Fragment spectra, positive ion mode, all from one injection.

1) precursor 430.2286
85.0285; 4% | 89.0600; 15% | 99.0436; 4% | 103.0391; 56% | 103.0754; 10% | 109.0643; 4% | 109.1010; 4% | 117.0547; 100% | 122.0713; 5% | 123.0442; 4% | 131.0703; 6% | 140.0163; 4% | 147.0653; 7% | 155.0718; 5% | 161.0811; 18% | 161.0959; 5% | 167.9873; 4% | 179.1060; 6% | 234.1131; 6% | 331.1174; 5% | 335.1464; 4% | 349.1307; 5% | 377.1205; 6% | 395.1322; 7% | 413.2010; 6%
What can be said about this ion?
[M+NH4]+ of C17H32O11, probably COC(=O)COCCOCCOCCOCCOCCOCCOCC(=O)O. Class: Carboxylic acids and derivatives. tR 4.5 min.
Structure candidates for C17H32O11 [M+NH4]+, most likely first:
  COC(=O)COCCOCCOCCOCCOCCOCCOCC(=O)O, p=0.71
  something else, p=0.29

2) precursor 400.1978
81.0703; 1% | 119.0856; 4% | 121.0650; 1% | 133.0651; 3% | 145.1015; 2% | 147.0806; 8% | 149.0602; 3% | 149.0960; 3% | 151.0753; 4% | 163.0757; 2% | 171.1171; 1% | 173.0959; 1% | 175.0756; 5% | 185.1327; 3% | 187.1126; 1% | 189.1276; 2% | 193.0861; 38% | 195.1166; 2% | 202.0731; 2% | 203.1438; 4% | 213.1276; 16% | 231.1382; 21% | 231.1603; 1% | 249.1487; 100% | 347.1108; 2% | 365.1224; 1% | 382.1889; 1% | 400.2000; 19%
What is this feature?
Best ion formula, uncertain: C20H26N5O4+. tR 4.4 min.

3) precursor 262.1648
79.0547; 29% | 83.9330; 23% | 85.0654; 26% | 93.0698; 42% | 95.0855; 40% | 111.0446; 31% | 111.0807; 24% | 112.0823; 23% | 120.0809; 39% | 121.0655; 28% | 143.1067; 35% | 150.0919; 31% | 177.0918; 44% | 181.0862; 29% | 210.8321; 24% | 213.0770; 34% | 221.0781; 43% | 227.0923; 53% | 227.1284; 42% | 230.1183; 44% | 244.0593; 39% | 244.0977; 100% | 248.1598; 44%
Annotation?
Neutral losses: H2O + NH3 to 227.1284. Fragments with one fitting formula: 143.1067 C8H15O2+, 95.0855 C7H11+, 79.0547 C6H7+. tR 4.6 min.

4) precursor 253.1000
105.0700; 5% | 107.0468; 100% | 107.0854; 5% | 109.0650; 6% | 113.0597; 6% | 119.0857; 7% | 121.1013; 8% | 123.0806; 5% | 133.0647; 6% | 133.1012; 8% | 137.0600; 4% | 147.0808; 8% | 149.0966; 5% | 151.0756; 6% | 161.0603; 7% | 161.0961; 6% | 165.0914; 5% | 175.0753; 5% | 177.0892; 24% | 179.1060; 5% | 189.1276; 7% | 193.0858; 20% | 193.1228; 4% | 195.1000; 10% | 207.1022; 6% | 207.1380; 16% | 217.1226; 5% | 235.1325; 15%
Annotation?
Fragments with one fitting formula: 133.1012 C10H13+, 121.1013 C9H13+, 119.0857 C9H11+. tR 4.7 min.

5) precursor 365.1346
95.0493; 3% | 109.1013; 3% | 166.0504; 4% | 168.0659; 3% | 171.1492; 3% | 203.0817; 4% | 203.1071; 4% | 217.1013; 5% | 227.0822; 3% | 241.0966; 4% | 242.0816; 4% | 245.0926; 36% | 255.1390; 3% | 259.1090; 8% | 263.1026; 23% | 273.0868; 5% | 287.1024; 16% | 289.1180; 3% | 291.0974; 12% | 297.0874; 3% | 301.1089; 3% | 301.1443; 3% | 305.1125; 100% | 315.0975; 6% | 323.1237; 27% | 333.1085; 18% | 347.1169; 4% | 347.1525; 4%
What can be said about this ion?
Neutral losses: CH4O to 333.1085, C2H2O to 323.1237, C2H4O2 to 305.1125. tR 4.4 min.

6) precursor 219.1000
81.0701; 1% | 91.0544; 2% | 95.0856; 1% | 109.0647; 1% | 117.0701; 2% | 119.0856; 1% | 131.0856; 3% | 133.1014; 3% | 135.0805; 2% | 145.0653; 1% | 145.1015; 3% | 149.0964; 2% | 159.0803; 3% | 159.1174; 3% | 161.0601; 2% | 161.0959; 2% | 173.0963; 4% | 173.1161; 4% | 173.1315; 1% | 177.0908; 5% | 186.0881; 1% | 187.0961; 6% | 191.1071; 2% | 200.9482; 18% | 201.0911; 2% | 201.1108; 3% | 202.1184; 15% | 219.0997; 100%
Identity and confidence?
Best ion formula, uncertain: C11H16NaO3+. Another ion of the same compound would help confirm this. tR 4.5 min.

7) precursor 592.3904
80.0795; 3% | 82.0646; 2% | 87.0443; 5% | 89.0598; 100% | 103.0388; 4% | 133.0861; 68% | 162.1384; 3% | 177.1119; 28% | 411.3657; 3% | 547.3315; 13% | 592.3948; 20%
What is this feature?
Neutral losses: C2H7N to 547.3315. [M+NH4]+ of C26H54O13; a weak lead is OCCOCCOCCOCCOCCOCCCCOCCOCCOCCOCCOCCOCCO or something close to it. tR 4.4 min.
Structure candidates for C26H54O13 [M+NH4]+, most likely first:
  CCOCCOCCOCCOCCOCCOCCOCCOCCOCCOCCOCCOCCO, p=0.30
  OCCOCCOCCOCCOCCOCCCCOCCOCCOCCOCCOCCOCCO, p=0.05
  something else, p=0.65

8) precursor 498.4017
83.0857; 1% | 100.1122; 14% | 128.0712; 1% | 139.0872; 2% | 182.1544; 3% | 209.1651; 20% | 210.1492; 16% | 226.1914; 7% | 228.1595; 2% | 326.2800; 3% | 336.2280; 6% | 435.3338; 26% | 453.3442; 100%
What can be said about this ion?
Neutral losses: C2H7N to 453.3442. Best ion formula, uncertain: C25H56NO8+. The call may need more than this one scan. tR 4.6 min.
Structure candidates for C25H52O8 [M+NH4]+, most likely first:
  CCCCCCCCCCCOCCOCCOCCOCCOCCOCCOCCO, p=0.29
  something else, p=0.71

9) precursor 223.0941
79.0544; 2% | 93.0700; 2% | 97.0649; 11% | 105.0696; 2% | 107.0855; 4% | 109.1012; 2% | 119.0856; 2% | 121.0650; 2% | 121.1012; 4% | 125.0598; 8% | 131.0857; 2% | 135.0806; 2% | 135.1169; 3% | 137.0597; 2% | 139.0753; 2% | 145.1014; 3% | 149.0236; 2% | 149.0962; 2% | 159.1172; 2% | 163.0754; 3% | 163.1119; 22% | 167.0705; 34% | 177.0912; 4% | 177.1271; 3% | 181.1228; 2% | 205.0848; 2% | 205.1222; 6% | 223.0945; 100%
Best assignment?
Likely formula C10H16O4 ([M+Na]+, ion C10H16NaO4+). tR 4.3 min.

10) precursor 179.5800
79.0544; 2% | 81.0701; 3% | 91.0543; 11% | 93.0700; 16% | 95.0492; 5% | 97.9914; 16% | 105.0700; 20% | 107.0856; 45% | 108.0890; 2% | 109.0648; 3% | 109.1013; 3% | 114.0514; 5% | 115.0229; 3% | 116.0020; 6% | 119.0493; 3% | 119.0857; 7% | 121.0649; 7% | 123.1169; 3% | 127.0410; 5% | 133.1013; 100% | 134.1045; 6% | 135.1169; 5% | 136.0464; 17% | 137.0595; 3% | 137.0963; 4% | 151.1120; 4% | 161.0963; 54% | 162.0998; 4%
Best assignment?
No annotation. tR 4.5 min.

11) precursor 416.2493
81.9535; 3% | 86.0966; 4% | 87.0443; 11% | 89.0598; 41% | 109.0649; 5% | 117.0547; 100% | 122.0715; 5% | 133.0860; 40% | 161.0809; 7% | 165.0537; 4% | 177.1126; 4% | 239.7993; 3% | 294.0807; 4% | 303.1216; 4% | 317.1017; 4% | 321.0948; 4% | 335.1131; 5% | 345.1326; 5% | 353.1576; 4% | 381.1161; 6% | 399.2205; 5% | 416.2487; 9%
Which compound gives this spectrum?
[M+NH4]+ of C17H34O10; a weak lead is COC(=O)COCCOCCOCCOCCOCCOCCOCCO or something close to it. tR 4.4 min.
Structure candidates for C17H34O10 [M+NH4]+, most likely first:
  COC(=O)COCCOCCOCCOCCOCCOCCOCCO, p=0.38
  something else, p=0.62

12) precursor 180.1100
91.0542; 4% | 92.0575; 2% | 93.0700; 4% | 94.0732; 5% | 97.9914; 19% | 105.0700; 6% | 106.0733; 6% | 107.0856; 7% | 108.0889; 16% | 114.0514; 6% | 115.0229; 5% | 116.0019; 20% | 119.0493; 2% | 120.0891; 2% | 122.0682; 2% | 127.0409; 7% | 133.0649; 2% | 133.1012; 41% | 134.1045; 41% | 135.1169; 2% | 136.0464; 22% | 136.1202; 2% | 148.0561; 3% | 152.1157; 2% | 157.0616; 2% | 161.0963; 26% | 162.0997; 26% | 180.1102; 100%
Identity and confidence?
Neutral losses: H2O to 162.0997, CH2O2 to 134.1045. The ion is C11H15O2+. The selected precursor is its M+1 isotope peak. tR 4.5 min.

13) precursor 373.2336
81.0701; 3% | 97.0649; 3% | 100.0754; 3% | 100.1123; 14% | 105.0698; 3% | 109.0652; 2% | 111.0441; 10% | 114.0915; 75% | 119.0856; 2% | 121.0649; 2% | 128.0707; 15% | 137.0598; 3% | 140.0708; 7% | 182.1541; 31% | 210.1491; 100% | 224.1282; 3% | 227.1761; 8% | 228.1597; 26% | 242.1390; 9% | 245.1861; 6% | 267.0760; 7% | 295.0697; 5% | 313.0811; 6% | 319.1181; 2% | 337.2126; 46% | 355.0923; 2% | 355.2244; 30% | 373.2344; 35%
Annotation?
Neutral losses: H2O to 355.2244, 2 H2O to 337.2126. [M+H]+ of C18H32N2O6; a weak lead is O=C(O)CCCCC(=O)NCCCCCCNC(=O)CCCCC(=O)O or something close to it. Class: Carboxylic acids and derivatives. tR 4.5 min.
Structure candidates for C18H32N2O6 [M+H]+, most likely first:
  O=C(O)CCCCC(=O)NCCCCCCNC(=O)CCCCC(=O)O, p=0.25
  something else, p=0.75

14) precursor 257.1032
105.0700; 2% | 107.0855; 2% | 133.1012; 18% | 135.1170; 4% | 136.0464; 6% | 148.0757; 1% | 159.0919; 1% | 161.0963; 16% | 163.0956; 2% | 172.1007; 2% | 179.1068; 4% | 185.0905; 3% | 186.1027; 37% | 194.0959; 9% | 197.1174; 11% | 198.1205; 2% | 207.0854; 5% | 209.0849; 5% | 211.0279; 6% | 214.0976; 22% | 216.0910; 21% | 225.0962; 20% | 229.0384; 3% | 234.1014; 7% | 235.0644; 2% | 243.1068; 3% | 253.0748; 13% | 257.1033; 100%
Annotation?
Neutral losses: HNCO to 214.0976. [M+H]+ of C13H12N4O2; a weak lead is Lumiflavin, Cc1cc2nc3c(O)nc(=O)nc-3n(C)c2cc1C or something close to it. tR 4.5 min.

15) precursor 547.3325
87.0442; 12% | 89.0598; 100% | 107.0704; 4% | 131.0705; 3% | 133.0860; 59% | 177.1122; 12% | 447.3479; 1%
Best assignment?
[M+H]+ of C24H50O13, probably dodecaethylene glycol, OCCOCCOCCOCCOCCOCCOCCOCCOCCOCCOCCOCCO. Class: Organooxygen compounds. tR 4.4 min.
Structure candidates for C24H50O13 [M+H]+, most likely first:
  dodecaethylene glycol, OCCOCCOCCOCCOCCOCCOCCOCCOCCOCCOCCOCCO, p=0.84
  something else, p=0.16

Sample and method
Organism: Pseudo-nitzschia hasleana
Instrument: Q-Exactive
Sample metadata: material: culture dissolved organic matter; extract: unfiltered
Study: Pseudonitzschia Metabolomes
Accession: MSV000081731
